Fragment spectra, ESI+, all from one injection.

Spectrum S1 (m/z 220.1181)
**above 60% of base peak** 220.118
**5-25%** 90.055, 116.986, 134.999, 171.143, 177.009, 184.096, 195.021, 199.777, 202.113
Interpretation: [M+H]+ of C9H17NO5; best candidate, uncertain: pantothenic acid, CC(C)(CO)C(O)C(=O)NCCC(=O)O. Observed at 1.7 min.

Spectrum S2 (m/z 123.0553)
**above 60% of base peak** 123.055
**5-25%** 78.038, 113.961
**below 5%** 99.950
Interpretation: Likely formula C6H6N2O ([M+H]+, ion C6H7N2O+). Observed at 2.5 min.

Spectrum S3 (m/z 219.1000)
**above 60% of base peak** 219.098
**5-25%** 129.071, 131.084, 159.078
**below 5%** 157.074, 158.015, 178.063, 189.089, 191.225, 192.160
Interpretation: Ion formula probably C11H16NaO3+. This scan alone may not settle the call. Observed at 2.3 min.

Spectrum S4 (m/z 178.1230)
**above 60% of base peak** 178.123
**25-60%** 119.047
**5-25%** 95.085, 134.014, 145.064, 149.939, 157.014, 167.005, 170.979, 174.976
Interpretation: Composition C11H16NO+; not identified further. This scan alone may not settle the call. Observed at 3.4 min.

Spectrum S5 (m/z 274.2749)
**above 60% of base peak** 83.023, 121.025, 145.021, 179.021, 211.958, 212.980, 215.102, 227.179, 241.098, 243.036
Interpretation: Ion formula probably C16H36NO2+. This scan alone may not settle the call. Observed at 3.1 min.

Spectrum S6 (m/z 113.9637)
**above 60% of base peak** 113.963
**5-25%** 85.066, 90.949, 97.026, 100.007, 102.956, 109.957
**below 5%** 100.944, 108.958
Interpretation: Likely iron adduct ion: FeC2H4NO+. This scan alone may not settle the call. Estimated probability 0.94. Observed at 2.2 min.

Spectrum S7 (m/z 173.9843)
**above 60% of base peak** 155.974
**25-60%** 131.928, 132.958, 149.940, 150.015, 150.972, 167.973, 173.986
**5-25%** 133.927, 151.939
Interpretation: Ion formula probably C5H4NO4S+. This scan alone may not settle the call. Observed at 2.0 min.

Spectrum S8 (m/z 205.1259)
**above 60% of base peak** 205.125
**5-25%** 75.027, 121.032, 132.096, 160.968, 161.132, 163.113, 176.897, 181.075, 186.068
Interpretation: Ion formula probably C10H21O2S+. This scan alone may not settle the call. Observed at 2.7 min.

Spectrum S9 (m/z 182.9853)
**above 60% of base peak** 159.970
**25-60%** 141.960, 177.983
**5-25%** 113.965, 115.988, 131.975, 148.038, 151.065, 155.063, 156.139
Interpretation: Reads as inorganic or metal-containing ion. Estimated probability 0.80. Observed at 2.5 min.

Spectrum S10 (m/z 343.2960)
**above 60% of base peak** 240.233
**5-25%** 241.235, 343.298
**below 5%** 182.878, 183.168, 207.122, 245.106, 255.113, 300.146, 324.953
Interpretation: Composition C19H39N2O3+; not identified further. This scan alone may not settle the call. Estimated probability 0.97. Observed at 3.0 min.
Annotated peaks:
343.298 = precursor
240.233 = C15H30NO+

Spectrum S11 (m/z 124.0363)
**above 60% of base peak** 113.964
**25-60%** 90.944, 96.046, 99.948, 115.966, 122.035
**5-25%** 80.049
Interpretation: Reads as inorganic or metal-containing ion. This scan alone may not settle the call. Estimated probability 0.64. Observed at 3.2 min.

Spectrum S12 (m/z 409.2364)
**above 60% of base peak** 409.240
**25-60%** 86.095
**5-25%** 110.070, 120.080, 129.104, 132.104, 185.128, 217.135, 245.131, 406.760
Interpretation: No confident formula. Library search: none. Observed at 2.1 min.

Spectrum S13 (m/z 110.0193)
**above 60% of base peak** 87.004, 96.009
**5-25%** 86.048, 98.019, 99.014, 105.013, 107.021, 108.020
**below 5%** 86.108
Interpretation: Likely magnesium adduct ion: MgC2H7O2Na+. This scan alone may not settle the call. Estimated probability 0.78. Observed at 2.8 min.

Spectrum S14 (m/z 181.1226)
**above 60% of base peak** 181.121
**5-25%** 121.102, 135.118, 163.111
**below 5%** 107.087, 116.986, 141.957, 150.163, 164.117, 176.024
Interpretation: Composition C11H17O2+; not identified further. Observed at 2.9 min.

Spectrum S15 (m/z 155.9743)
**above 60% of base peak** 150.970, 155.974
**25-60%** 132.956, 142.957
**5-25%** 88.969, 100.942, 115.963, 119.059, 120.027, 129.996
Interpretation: Reads as inorganic or metal-containing ion. Estimated probability 0.80. Observed at 2.1 min.

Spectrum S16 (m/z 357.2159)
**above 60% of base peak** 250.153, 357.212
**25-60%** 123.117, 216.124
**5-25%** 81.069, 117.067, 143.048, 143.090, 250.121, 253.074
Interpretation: No confident formula. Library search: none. Observed at 2.2 min.

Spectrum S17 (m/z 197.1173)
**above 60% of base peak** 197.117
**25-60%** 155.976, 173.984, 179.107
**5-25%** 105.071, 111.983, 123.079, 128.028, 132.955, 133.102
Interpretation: Likely formula C11H16O3 ([M+H]+, ion C11H17O3+). Much of the strong signal is not assigned to this ion. Observed at 2.2 min.

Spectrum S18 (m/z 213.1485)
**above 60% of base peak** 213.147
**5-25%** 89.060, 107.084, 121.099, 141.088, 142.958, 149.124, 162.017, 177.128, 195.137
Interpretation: Composition C12H21O3+; not identified further. Observed at 2.4 min.

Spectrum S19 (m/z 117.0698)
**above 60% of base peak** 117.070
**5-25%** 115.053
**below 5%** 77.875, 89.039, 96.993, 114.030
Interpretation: Composition C9H9+; not identified further. Observed at 2.7 min.

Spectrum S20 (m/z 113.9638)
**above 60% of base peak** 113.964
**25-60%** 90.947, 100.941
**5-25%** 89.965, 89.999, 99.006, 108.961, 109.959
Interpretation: Reads as inorganic or metal-containing ion. Estimated probability 0.80. Observed at 2.7 min.

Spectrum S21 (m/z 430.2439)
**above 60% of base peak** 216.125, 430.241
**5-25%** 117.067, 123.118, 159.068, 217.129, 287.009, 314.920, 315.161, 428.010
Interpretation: Composition C21H36NO8+; not identified further. This scan alone may not settle the call. Observed at 2.2 min.

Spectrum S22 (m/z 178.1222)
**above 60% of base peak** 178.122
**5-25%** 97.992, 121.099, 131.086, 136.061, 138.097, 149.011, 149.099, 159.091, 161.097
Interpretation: Composition C11H16NO+; not identified further. Observed at 2.7 min.

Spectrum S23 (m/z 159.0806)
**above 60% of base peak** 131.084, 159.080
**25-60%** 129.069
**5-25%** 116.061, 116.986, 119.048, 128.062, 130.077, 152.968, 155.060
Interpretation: Composition C11H11O+; not identified further. This scan alone may not settle the call. Estimated probability 0.98. Observed at 2.2 min.
Annotated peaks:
159.080 = precursor
131.084 = C10H11+ (loss of CO)
130.077 = C10H10+•
129.069 = C10H9+ (loss of CH2O)
128.062 = C10H8+•
119.048 = C8H7O+ (loss of C3H4)
116.061 = C9H8+•

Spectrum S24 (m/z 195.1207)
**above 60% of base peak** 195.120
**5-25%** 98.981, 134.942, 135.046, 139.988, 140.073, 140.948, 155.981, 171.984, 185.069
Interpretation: Ion formula probably C11H16NO2+. The selected precursor is its M+1 isotope peak. Observed at 3.6 min.

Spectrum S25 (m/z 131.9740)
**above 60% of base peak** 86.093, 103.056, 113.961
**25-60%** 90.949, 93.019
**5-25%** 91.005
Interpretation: Likely iron adduct ion: FeC2H6NO2+. Estimated probability 0.95. Observed at 2.3 min.

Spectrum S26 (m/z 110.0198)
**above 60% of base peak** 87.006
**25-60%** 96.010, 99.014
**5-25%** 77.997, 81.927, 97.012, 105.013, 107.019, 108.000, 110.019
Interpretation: Likely magnesium adduct ion: MgC2H7O2Na+. This scan alone may not settle the call. Estimated probability 0.74. Observed at 2.1 min.

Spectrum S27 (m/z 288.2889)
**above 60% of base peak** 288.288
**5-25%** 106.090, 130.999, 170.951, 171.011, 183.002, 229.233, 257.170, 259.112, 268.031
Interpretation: Ion formula probably C17H38NO2+. Much of the strong signal is not assigned to this ion. Observed at 3.2 min.

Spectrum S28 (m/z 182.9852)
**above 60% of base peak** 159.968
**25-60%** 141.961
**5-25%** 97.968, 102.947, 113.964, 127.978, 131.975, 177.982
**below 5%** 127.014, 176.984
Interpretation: Reads as inorganic or metal-containing ion. Estimated probability 0.80. Observed at 2.1 min.

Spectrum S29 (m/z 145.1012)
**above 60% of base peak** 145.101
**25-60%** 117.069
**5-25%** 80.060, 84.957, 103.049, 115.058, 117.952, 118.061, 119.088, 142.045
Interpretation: Ion formula probably C11H13+. Observed at 2.7 min.

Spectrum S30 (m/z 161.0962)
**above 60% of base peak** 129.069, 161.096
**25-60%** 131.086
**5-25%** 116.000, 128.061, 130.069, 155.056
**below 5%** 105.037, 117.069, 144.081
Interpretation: Likely formula C11H12O ([M+H]+, ion C11H13O+). This scan alone may not settle the call. Estimated probability 0.83. Observed at 2.6 min.
Ranked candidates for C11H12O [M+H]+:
1-methoxy-6-methyl-1H-indene, COC1C=Cc2ccc(C)cc21 (0.14)
2-(2,3-dihydro-1H-inden-4-yl)oxirane, c1cc2c(c(C3CO3)c1)CCC2 (0.03)
none of these (0.83)
Annotated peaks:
161.096 = precursor
131.086 = C10H11+ (loss of CH2O)
129.069 = C10H9+ (loss of CH4O)
128.061 = C10H8+•
117.069 = C9H9+ (loss of C2H4O)

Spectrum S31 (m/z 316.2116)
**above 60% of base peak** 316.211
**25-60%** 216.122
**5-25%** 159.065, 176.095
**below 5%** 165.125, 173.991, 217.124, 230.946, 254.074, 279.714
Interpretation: Likely formula C16H29NO5 ([M+H]+, ion C16H30NO5+). Observed at 1.9 min.

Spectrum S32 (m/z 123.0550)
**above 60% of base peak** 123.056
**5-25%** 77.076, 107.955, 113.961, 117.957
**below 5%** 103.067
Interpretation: Likely formula C6H6N2O ([M+H]+, ion C6H7N2O+). Observed at 3.1 min.

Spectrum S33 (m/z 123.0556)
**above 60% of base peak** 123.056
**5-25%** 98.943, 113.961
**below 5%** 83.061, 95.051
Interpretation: Ion formula probably C6H7N2O+. This scan alone may not settle the call. Observed at 1.8 min.

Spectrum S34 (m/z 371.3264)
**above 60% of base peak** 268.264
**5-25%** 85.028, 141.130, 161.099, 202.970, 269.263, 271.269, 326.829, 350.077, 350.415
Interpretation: Ion formula probably C21H43N2O3+. Estimated probability 0.53. Observed at 3.5 min.
Annotated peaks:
268.264 = C17H34NO+
85.028 = C4H5O2+

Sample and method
MS platform: maXis
Sample: run type: pooled QC
Study: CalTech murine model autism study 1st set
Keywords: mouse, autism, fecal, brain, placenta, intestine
